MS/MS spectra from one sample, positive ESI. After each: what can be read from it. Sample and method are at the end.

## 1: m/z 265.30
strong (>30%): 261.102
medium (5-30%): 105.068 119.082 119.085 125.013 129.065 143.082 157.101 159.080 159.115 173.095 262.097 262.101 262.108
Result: No confident formula. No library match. RT = 16.3 min

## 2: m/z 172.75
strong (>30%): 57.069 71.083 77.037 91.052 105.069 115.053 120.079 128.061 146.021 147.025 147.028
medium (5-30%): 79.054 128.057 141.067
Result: No confident formula. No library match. RT = 16.3 min

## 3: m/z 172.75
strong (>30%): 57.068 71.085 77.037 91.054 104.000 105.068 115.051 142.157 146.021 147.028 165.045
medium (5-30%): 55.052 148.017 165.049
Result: No confident formula. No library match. RT = 16.3 min

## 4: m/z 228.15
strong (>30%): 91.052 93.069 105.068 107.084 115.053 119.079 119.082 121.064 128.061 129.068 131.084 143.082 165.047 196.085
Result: No confident formula. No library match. RT = 16.3 min

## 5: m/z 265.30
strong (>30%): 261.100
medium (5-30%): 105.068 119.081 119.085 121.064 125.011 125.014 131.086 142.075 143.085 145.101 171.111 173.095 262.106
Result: No confident formula. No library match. RT = 16.2 min

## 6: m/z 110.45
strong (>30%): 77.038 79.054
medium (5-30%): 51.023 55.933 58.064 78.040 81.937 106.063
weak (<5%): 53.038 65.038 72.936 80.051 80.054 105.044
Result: No confident formula. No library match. RT = 16.3 min

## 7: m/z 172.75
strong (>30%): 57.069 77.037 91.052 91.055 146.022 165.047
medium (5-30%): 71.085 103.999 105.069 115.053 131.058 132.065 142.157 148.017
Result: No confident formula. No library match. RT = 16.3 min

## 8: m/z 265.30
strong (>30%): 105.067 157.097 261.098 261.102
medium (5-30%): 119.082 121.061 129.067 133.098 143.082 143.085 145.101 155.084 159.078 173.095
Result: No confident formula. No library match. RT = 16.3 min

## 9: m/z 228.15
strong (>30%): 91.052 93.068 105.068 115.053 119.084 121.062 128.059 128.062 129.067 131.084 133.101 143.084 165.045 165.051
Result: No confident formula. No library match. RT = 16.3 min

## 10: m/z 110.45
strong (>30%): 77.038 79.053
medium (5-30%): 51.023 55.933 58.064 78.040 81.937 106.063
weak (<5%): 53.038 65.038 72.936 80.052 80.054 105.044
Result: No confident formula. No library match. RT = 16.3 min

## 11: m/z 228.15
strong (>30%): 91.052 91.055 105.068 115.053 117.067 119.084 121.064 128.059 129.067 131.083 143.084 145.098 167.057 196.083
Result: No confident formula. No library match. RT = 16.3 min

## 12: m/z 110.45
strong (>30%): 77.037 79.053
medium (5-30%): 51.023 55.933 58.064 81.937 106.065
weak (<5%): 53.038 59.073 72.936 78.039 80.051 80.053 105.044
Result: No confident formula. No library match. RT = 16.3 min

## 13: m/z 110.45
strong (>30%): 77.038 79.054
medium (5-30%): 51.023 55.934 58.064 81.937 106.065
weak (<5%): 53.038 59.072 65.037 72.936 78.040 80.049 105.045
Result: No confident formula. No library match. RT = 16.3 min

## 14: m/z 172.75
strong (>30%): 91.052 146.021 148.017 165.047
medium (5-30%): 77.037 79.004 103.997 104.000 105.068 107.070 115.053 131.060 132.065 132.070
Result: No confident formula. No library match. RT = 16.3 min

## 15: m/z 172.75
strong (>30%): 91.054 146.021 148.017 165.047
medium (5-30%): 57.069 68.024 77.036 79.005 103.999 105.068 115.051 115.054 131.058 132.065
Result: No confident formula. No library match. RT = 16.3 min

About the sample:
Organism listed for the study: Water
Study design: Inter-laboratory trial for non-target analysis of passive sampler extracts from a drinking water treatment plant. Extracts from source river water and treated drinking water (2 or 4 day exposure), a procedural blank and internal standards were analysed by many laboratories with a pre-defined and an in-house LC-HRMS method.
Run details: material: river water passive sampler extract; method: in-house method, reversed-phase LC-HRMS
Keywords: Network
